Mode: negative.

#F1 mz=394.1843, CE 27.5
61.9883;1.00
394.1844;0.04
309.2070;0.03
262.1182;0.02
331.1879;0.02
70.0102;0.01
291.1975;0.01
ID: Ranked ion formulas (unconfirmed): C16H32N3O4S2- (score 0.09, explains 79%). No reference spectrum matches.

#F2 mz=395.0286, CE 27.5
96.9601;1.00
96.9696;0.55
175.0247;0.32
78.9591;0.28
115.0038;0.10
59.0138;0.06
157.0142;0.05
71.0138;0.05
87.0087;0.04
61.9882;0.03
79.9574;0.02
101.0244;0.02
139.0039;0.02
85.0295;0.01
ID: Tentative composition C13H15O12S-.
Peak formulas, by exact mass: 59.0138 C2H3O2-; 71.0138 C3H3O2-; 96.9601 HO4S-; 115.0038 C4H3O4-; 157.0142 C6H5O5-; 175.0247 C6H7O6-

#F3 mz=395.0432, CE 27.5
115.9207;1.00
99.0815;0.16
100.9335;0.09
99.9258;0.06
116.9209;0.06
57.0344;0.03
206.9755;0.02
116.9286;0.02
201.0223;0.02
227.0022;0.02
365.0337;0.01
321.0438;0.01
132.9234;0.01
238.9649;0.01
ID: Reads as inorganic or metal-containing ion.

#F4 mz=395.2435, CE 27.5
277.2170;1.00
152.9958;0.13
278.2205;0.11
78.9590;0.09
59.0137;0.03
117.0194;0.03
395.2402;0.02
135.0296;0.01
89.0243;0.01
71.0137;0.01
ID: Tentative composition C22H35O6-.

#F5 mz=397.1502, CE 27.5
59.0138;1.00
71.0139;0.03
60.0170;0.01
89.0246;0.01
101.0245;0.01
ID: Ion C19H25O9-, likely [M-H]- of C19H26O9; structure open.
Peak formulas, by exact mass: 59.0138 C2H3O2-

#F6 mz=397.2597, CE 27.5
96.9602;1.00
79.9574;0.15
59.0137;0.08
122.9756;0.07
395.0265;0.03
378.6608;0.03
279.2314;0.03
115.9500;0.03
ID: Tentative composition C22H37O6-.

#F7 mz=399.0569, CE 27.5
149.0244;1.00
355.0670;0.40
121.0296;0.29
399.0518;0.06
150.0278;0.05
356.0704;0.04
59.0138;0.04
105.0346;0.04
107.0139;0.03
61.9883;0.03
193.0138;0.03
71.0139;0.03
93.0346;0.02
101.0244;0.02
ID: Losses from the precursor: CO2 to 355.0670. Fragments with one fitting formula: 149.0244 C8H5O3-, 121.0296 C7H5O2-. Formula: undetermined. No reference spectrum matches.

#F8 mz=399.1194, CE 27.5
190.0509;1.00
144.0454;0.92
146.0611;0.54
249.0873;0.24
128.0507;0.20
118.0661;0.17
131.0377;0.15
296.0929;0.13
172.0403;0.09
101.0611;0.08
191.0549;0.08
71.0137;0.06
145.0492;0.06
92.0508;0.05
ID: Fragments with one fitting formula: 146.0611 C9H8NO-, 144.0454 C9H6NO-, 128.0507 C9H6N-, 101.0611 C5H9O2-, 71.0137 C3H3O2-. Formula: undetermined. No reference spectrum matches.

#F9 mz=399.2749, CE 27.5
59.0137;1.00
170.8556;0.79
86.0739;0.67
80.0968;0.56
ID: Tentative composition C22H39O6-.
Peak formulas, by exact mass: 59.0137 C2H3O2-

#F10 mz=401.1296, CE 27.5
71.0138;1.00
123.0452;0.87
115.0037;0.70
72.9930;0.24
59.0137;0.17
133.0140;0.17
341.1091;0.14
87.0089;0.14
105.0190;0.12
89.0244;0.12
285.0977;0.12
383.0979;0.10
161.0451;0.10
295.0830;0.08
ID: Tentative composition C14H25O13-. Likely class: Organooxygen compounds.
Peak formulas, by exact mass: 59.0137 C2H3O2-; 71.0138 C3H3O2-; 72.9930 C2HO3-; 87.0089 C3H3O3-; 89.0244 C3H5O3-; 105.0190 C3H5O4-; 115.0037 C4H3O4-; 123.0452 C7H7O2-; 133.0140 C4H5O5-; 161.0451 C6H9O5-; 341.1091 C12H21O11- (C2H4O2 lost)

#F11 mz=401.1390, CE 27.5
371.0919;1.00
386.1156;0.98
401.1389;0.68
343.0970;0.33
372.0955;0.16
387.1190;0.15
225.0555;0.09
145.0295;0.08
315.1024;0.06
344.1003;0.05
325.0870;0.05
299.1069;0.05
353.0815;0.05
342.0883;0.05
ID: Ion C25H21O5-, likely [M-H]- of C25H22O5; structure open.

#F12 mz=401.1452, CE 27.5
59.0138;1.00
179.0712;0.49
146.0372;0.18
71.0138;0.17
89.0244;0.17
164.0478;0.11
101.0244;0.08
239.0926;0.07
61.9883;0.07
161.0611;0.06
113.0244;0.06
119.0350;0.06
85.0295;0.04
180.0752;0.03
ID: Tentatively coniferin, COc1cc(C=CCO)ccc1OC1OC(CO)C(O)C(O)C1O or a related isomer (C16H22O8, [M+CH3COO]-). Likely class: Organooxygen compounds.
Chance of each structure for C16H22O8 [M+CH3COO]-: coniferin, COc1cc(C=CCO)ccc1OC1OC(CO)C(O)C(O)C1O, p=64%; COc1ccc(C=CCO)cc1OC1OC(CO)C(O)C(O)C1O, p=3%; none of these, p=33%
Peak formulas, by exact mass: 59.0138 C2H3O2-; 71.0138 C3H3O2-; 89.0244 C3H5O3-; 101.0244 C4H5O3-; 113.0244 C5H5O3-; 119.0350 C4H7O4-; 146.0372 C9H6O2-•; 161.0611 C10H9O2-; 164.0478 C9H8O3-•; 179.0712 C10H11O3-; 239.0926 C12H15O5-

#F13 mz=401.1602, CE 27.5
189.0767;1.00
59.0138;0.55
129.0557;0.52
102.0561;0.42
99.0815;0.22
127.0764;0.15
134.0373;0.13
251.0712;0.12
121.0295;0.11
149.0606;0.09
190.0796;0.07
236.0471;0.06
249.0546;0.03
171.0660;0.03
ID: Ion C22H25O7-, likely [M-H]- of C22H26O7; structure open.
Chance of each structure for C22H26O7 [M-H]-: Habenariol, CC(C)CC(O)(CC(=O)OCc1ccc(O)cc1)C(=O)OCc1ccc(O)cc1, p=33%; Lariciresinol acetate, COc1cc(CC2COC(c3ccc(O)c(OC)c3)C2COC(C)=O)ccc1O, p=6%; CCC(C)C(O)(CC(=O)OCc1ccc(O)cc1)C(=O)OCc1ccc(O)cc1, p=3%; none of these, p=58%
Peak formulas, by exact mass: 59.0138 C2H3O2-; 99.0815 C6H11O-; 121.0295 C7H5O2-; 127.0764 C7H11O2-; 129.0557 C6H9O3-; 134.0373 C8H6O2-•; 149.0606 C9H9O2-; 189.0767 C8H13O5-; 251.0712 C16H11O3-

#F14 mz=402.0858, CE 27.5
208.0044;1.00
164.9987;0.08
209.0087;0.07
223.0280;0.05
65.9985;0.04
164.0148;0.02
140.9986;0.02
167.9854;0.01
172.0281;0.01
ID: Ion C19H17ClN3O5-, likely [M-H]- of C19H18ClN3O5; structure open. Likely class: Benzene and substituted derivatives.
Peak formulas, by exact mass: 223.0280 C10H8ClN2O2-

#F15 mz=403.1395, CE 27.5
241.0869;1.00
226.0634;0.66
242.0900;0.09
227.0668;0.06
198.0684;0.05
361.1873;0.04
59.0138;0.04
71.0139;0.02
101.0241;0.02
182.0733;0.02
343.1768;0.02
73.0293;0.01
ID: Tentatively Desoxyrhaponticin, COc1ccc(C=Cc2cc(O)cc(OC3OC(CO)C(O)C(O)C3O)c2)cc1 or a related isomer (C21H24O8, [M-H]-).
Chance of each structure for C21H24O8 [M-H]-: Desoxyrhaponticin, COc1ccc(C=Cc2cc(O)cc(OC3OC(CO)C(O)C(O)C3O)c2)cc1, p=7%; Pinostilbenoside, COc1cc(O)cc(C=Cc2ccc(OC3OC(CO)C(O)C(O)C3O)cc2)c1, p=3%; none of these, p=90%
Peak formulas, by exact mass: 59.0138 C2H3O2-; 226.0634 C14H10O3-•; 241.0869 C15H13O3-

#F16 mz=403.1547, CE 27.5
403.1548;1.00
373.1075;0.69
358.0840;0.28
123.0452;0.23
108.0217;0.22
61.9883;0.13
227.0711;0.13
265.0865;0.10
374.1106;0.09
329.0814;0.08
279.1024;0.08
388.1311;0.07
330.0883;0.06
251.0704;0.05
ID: Tentative composition C25H23O5-.

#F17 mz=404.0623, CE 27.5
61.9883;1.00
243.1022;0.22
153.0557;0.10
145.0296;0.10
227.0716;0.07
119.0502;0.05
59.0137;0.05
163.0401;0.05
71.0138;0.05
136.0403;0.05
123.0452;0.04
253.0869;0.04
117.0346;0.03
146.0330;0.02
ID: Fragments with one fitting formula: 153.0557 C8H9O3-, 119.0502 C8H7O-. Formula: undetermined. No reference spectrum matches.

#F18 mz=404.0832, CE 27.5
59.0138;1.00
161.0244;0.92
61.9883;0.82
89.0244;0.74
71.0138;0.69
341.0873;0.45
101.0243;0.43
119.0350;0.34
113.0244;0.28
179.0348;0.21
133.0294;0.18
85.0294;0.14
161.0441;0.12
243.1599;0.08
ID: Tentative composition C15H18NO12-.
Peak formulas, by exact mass: 59.0138 C2H3O2-; 71.0138 C3H3O2-; 85.0294 C4H5O2-; 89.0244 C3H5O3-; 101.0243 C4H5O3-; 113.0244 C5H5O3-; 119.0350 C4H7O4-; 133.0294 C8H5O2-; 161.0244 C9H5O3-; 179.0348 C9H7O4-

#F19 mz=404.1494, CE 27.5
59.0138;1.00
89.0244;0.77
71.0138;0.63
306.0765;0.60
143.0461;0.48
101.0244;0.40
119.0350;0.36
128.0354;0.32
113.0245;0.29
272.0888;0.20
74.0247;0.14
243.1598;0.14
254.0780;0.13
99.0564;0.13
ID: Fragments with one fitting formula: 128.0354 C5H6NO3-, 113.0245 C5H5O3-, 101.0244 C4H5O3-, 99.0564 C4H7N2O-, 89.0244 C3H5O3-, 74.0247 C2H4NO2-, 71.0138 C3H3O2-, 59.0138 C2H3O2-. Possible markers: 113.0245 (hexuronic acid or hexose fragment), 89.0244 (lactate). Formula: undetermined. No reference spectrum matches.

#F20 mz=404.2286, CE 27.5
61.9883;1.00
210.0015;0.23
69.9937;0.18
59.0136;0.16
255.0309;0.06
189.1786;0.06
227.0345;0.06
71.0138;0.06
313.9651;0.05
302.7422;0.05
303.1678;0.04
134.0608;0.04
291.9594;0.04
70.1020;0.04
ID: Tentative composition C19H34NO8-.
Peak formulas, by exact mass: 59.0136 C2H3O2-; 69.9937 C2NO2-; 71.0138 C3H3O2-; 134.0608 C8H8NO-

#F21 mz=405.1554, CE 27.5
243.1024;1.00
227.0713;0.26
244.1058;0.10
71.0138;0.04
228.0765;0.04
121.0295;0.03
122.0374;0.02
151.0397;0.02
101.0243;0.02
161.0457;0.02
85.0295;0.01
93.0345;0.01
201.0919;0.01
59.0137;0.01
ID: Ion C21H25O8-, likely [M-H]- of C21H26O8; structure open.

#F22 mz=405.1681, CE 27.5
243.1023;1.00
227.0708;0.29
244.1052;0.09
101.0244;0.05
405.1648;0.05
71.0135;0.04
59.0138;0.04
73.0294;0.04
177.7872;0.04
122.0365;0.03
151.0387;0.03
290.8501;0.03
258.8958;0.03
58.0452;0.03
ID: Formula: undetermined. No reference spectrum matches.

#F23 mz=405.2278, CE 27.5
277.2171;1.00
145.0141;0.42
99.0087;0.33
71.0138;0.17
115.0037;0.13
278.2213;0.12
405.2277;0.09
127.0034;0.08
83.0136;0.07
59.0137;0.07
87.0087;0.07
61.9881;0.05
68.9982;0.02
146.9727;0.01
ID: Tentative composition C23H33O6-.

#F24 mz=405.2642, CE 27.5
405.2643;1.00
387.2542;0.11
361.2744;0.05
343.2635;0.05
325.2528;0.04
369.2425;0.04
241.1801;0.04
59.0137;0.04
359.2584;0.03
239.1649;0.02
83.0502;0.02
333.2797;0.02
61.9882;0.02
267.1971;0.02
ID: Losses from the precursor: H2O to 387.2542, CO2 to 361.2744. Fragments with one fitting formula: 83.0502 C5H7O-, 59.0137 C2H3O2-. Formula: undetermined. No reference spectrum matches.

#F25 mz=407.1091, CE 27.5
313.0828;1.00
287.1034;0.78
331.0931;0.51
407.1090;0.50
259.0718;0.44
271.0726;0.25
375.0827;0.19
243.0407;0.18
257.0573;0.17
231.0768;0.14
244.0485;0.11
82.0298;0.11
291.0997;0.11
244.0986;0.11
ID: Ion C18H19N2O9-, likely [M-H]- of C18H20N2O9; structure open.

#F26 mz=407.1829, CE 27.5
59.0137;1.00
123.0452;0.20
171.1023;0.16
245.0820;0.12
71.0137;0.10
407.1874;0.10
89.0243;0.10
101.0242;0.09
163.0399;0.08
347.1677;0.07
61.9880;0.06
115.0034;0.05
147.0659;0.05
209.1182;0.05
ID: Tentative composition C20H27N2O7-.
Peak formulas, by exact mass: 59.0137 C2H3O2-; 71.0137 C3H3O2-; 89.0243 C3H5O3-; 101.0242 C4H5O3-; 115.0034 C4H3O4-; 123.0452 C7H7O2-; 147.0659 C6H11O4-; 163.0399 C9H7O3-; 171.1023 C9H15O3-; 209.1182 C12H17O3-; 245.0820 C14H13O4-; 407.1874 precursor

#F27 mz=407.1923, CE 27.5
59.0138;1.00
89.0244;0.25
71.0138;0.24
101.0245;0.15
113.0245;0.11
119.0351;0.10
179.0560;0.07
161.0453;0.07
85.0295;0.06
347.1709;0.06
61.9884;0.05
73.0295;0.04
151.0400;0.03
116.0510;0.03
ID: Ion C18H31O10-, likely [M-H]- of C18H32O10; structure open.
Peak formulas, by exact mass: 59.0138 C2H3O2-; 71.0138 C3H3O2-; 73.0295 C3H5O2-; 85.0295 C4H5O2-; 89.0244 C3H5O3-; 101.0245 C4H5O3-; 113.0245 C5H5O3-; 119.0351 C4H7O4-; 161.0453 C6H9O5-; 179.0560 C6H11O6-

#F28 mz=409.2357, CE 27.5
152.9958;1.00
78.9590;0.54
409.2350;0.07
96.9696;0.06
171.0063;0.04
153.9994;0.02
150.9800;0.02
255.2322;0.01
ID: Probably LPA 16:0, C19H39O7P, as [M-H]-.
Peak formulas, by exact mass: 78.9590 O3P-; 96.9696 H2O4P-; 152.9958 C3H6O5P-; 171.0063 C3H8O6P-; 409.2350 precursor

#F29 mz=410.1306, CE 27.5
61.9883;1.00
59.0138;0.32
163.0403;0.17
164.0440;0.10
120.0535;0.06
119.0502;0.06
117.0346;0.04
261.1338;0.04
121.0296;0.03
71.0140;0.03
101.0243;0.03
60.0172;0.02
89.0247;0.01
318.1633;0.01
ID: Fragments with one fitting formula: 119.0502 C8H7O-, 59.0138 C2H3O2-. Formula: undetermined. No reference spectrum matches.

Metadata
Source given for the study: Bletilla striata
Mass spectrometer: Q Exactive
Title: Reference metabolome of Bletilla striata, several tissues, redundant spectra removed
